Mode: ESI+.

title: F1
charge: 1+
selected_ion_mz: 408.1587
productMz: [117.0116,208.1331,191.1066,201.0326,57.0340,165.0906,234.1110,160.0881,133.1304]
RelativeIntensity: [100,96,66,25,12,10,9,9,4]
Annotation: Candidate ion formulas, none certain: C19H26N3O5S+, score 0.83. Top candidate: [M+H]+ of C19H25N3O5S. If C19H26N3O5S+: peaks explained: 208.1331 C12H18NO2+, 191.1066 C12H15O2+, 165.0906 C10H13O2+, 117.0116 C3H5N2OS+, 57.0340 C3H5O+. Retention 155 s.

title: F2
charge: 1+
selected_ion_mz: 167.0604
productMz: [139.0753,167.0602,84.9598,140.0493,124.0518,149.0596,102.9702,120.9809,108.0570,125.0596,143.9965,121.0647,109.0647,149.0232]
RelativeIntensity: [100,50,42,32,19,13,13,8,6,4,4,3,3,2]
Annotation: Neutral losses: HCN to 140.0493. Retention 129 s.

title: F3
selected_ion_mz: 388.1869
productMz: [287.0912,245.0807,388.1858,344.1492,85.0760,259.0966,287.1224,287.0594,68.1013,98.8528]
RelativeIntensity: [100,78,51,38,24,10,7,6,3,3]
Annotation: Tentative composition C20H26N3O5+. This ion alone may not settle the call. Confidence 0.50. Retention 160 s.
Peak assignments: 388.1858 C20H26N3O5+ (precursor); 344.1492 C19H22NO5+ (loss of CH4N2); 287.0912 C16H15O5+; 259.0966 C15H15O4+; 245.0807 C14H13O4+; 85.0760 C4H9N2+

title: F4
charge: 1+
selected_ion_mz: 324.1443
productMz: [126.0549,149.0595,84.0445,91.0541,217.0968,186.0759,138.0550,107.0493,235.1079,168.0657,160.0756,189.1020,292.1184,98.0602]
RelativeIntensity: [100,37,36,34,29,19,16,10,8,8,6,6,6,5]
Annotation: [M+H]+ of C16H21NO6, probably COC1OC2COC(c3ccccc3)OC2C(O)C1NC(C)=O. Confidence 0.81. Retention 153 s.
Peak assignments: 292.1184 C15H18NO5+ (loss of CH4O); 186.0759 C8H12NO4+; 168.0657 C8H10NO3+; 160.0756 C10H10NO+; 149.0595 C9H9O2+; 138.0550 C7H8NO2+; 126.0549 C6H8NO2+; 107.0493 C7H7O+; 98.0602 C5H8NO+; 91.0541 C7H7+ benzyl/tropylium; 84.0445 C4H6NO+
Possible structures for C16H21NO6 [M+H]+ (probability): COC1OC2COC(c3ccccc3)OC2C(O)C1NC(C)=O, p=0.81; something else, p=0.19

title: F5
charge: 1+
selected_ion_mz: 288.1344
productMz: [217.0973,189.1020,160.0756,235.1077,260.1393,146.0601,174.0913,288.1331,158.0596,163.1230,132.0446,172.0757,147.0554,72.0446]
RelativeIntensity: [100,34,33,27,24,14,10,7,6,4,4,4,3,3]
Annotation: [M+H-H2O]+ of C15H19N3O4; a weak lead is CC(NC(=O)N1CC2CC(C1)c1cccc(=O)n1C2)C(=O)O or something close to it. Confidence 0.52. Retention 161 s.
Peak assignments: 288.1331 C15H18N3O3+ (precursor); 260.1393 C14H18N3O2+ (loss of CO); 235.1077 C12H15N2O3+ (loss of C3H3N); 217.0973 C12H13N2O2+ (loss of C3H5NO); 189.1020 C11H13N2O+ (loss of C4H5NO2); 174.0913 C11H12NO+; 163.1230 C10H15N2+; 160.0756 C10H10NO+; 158.0596 C10H8NO+; 146.0601 C9H8NO+; 132.0446 C8H6NO+
Possible structures for C15H19N3O4 [M+H-H2O]+ (probability): CC(NC(=O)N1CC2CC(C1)c1cccc(=O)n1C2)C(=O)O, p=0.43; something else, p=0.57

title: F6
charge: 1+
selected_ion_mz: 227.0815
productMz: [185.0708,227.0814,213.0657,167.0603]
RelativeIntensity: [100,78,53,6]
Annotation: [M+H]+ of C13H10N2O2; best candidate, uncertain: methyl 9H-pyrido[3,4-b]indole-3-carboxylate, COC(=O)c1cc2c(cn1)[nH]c1ccccc12. Confidence 0.63. Retention 140 s.
Peak assignments: 227.0814 C13H11N2O2+ (precursor); 213.0657 C12H9N2O2+ (loss of CH2); 185.0708 C11H9N2O+ (loss of C2H2O); 167.0603 C11H7N2+ (loss of C2H4O2)
Possible structures for C13H10N2O2 [M+H]+ (probability): methyl 9H-pyrido[3,4-b]indole-3-carboxylate, COC(=O)c1cc2c(cn1)[nH]c1ccccc12, p=0.63; COC(=O)c1nccc2c1[nH]c1ccccc12, p=0.12; something else, p=0.25

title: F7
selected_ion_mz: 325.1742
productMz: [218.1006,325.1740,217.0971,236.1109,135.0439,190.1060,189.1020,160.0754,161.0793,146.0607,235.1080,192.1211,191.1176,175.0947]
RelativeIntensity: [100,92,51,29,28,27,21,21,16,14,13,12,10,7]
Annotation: The ion is C19H22N3O2+. What was isolated is the M+1 isotope of that ion. Retention 166 s.

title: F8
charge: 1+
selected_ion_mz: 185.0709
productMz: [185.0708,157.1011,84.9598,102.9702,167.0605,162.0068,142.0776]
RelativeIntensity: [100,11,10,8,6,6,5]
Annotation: The ion is C11H9N2O+. Possibly formed in the source. Retention 131 s.

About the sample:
MS platform: Q Exactive
Preparation in this study: Natural product library mixture, with and without UV exposure, analysed by LC-MS on a Q Exactive.
This injection: material: natural products mixture; treatment: UV light exposure
Title: NIH Natural products mixture exposed to UV light
MassIVE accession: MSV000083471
